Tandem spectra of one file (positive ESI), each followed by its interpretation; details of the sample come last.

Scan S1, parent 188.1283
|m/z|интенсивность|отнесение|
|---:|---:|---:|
|55.0549|20|C4H7+|
|67.0548|23|C5H7+|
|70.0657|19|C4H8N+|
|72.0812|37|C4H10N+|
|76.0398|100|C2H6NO2+|
|81.0703|20|C6H9+|
|84.0448|23|C4H6NO+|
|85.1016|41|C6H13+|
|86.0604|22|C4H8NO+|
|88.0219|25||
|91.0545|35|C7H7+ loss of C2H11NO3|
|95.0858|81|C7H11+ loss of C2H7NO3|
|105.0701|31|C8H9+ loss of CH9NO3|
|113.0961|31|C7H13O+ loss of C2H5NO2|
|118.0653|25|C8H8N+ loss of CH10O3|
|119.0855|27||
|142.1223|45|C8H16NO+ loss of CH2O2|
|146.0599|41||
ID: C9H18NO3+; most likely C9H17NO3 as [M+H]+. No structure assigned. Estimated probability 0.88. Observed at 2.5 min.

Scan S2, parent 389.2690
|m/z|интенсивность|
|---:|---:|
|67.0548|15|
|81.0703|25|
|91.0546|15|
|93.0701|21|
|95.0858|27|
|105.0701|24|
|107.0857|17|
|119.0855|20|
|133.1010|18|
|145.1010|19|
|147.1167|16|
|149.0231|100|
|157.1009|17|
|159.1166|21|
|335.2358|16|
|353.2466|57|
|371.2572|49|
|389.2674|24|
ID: Small ions: 159.1166 C12H15+, 157.1009 C12H13+, 147.1167 C11H15+, 145.1010 C11H13+, 133.1010 C10H13+, 119.0855 C9H11+, 107.0857 C8H11+, 105.0701 C8H9+, 95.0858 C7H11+, 93.0701 C7H9+, 91.0546 C7H7+, 81.0703 C6H9+, 67.0548 C5H7+. Possible markers: 91.0546 (benzyl or tropylium). Observed at 2.5 min.

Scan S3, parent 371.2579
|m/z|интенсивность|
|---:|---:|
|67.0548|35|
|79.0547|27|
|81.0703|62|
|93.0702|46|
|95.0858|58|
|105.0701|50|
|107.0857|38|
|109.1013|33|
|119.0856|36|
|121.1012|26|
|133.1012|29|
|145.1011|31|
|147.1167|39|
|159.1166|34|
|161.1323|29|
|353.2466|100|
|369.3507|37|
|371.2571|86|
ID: Small ions: 161.1323 C12H17+, 159.1166 C12H15+, 147.1167 C11H15+, 145.1011 C11H13+, 133.1012 C10H13+, 121.1012 C9H13+, 119.0856 C9H11+, 109.1013 C8H13+, 107.0857 C8H11+, 105.0701 C8H9+, 95.0858 C7H11+, 93.0702 C7H9+, 81.0703 C6H9+, 79.0547 C6H7+, 67.0548 C5H7+. Observed at 2.5 min.

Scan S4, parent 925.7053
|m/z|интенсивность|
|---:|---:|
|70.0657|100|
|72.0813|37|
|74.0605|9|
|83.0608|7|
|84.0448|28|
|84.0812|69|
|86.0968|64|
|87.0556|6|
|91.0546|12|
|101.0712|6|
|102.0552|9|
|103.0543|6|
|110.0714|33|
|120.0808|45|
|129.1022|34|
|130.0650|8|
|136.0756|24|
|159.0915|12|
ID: Small ions: 159.0915 C10H11N2+, 130.0650 C9H8N+, 120.0808 C8H10N+, 110.0714 C5H8N3+, 103.0543 C8H7+, 102.0552 C4H8NO2+, 101.0712 C4H9N2O+, 91.0546 C7H7+, 87.0556 C3H7N2O+, 86.0968 C5H12N+, 84.0812 C5H10N+, 84.0448 C4H6NO+, 83.0608 C4H7N2+, 74.0605 C3H8NO+, 72.0813 C4H10N+, 70.0657 C4H8N+. Possible markers: 120.0808 (phenylalanine immonium), 110.0714 (histidine immonium), 86.0968 (leucine or isoleucine immonium). Observed at 2.5 min.

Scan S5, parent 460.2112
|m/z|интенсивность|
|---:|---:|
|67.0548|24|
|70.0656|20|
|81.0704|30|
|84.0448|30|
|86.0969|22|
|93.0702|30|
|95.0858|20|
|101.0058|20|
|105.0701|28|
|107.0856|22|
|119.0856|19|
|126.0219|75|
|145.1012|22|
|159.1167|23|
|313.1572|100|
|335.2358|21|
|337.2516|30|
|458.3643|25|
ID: Small ions: 159.1167 C12H15+, 145.1012 C11H13+, 119.0856 C9H11+, 107.0856 C8H11+, 105.0701 C8H9+, 95.0858 C7H11+, 93.0702 C7H9+, 86.0969 C5H12N+, 84.0448 C4H6NO+, 81.0704 C6H9+, 70.0656 C4H8N+, 67.0548 C5H7+. Possible markers: 86.0969 (leucine or isoleucine immonium), 84.0448 (glutamate or glutamine fragment), 70.0656 (proline immonium). Observed at 2.5 min.

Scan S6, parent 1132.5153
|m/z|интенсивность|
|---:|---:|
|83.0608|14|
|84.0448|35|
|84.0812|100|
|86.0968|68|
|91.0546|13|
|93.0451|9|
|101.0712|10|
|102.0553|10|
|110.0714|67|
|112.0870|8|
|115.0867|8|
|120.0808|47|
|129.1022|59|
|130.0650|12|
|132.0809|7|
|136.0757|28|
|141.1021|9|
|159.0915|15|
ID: Small ions: 159.0915 C10H11N2+, 132.0809 C9H10N+, 130.0650 C9H8N+, 120.0808 C8H10N+, 115.0867 C5H11N2O+, 112.0870 C5H10N3+, 110.0714 C5H8N3+, 102.0553 C4H8NO2+, 101.0712 C4H9N2O+, 93.0451 C5H5N2+, 91.0546 C7H7+, 86.0968 C5H12N+, 84.0812 C5H10N+, 84.0448 C4H6NO+, 83.0608 C4H7N2+. Possible markers: 120.0808 (phenylalanine immonium), 110.0714 (histidine immonium), 86.0968 (leucine or isoleucine immonium). Observed at 2.5 min.

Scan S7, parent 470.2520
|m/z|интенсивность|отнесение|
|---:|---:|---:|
|60.0814|14|C3H10N+|
|70.0657|51|C4H8N+|
|72.0812|21|C4H10N+|
|81.0704|14|C6H9+|
|84.0449|20|C4H6NO+|
|84.0812|29|C5H10N+|
|86.0968|91|C5H12N+|
|104.1072|76|C5H14NO+|
|110.0715|21||
|120.0807|12|C8H10N+|
|124.9996|23|C2H6O4P+|
|129.1020|14||
|130.0496|11|C5H8NO3+|
|184.0732|100|C5H15NO4P+|
|344.1717|20||
|396.2879|10||
|414.2996|40||
|470.2503|26|C20H41NO9P+ (precursor)|
ID: Ion formula probably C20H41NO9P+. This spectrum alone may not be enough to confirm it. Estimated probability 0.55. Observed at 2.5 min.

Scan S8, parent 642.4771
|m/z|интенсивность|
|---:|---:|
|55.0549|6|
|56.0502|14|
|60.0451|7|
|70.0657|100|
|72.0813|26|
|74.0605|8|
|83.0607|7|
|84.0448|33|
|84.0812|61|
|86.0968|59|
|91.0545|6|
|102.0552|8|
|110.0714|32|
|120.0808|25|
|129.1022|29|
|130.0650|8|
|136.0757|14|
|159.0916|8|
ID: Small ions: 159.0916 C10H11N2+, 130.0650 C9H8N+, 120.0808 C8H10N+, 110.0714 C5H8N3+, 102.0552 C4H8NO2+, 91.0545 C7H7+, 86.0968 C5H12N+, 84.0812 C5H10N+, 84.0448 C4H6NO+, 83.0607 C4H7N2+, 74.0605 C3H8NO+, 72.0813 C4H10N+, 70.0657 C4H8N+, 60.0451 C2H6NO+, 56.0502 C3H6N+, 55.0549 C4H7+. Possible markers: 120.0808 (phenylalanine immonium), 110.0714 (histidine immonium), 84.0812 (lysine or pipecolate immonium). Observed at 2.5 min.

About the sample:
Organism: Mus musculus
Instrument: Q Exactive Plus
Preparation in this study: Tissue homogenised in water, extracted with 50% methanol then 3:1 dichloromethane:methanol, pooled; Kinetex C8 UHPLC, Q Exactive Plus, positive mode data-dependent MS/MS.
Material: liver
Method: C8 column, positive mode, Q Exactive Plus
Strain: C3H/HeJ
Treatment: infected, carnitine
Health: acute Chagas disease
Time: 17 days after infection
Title: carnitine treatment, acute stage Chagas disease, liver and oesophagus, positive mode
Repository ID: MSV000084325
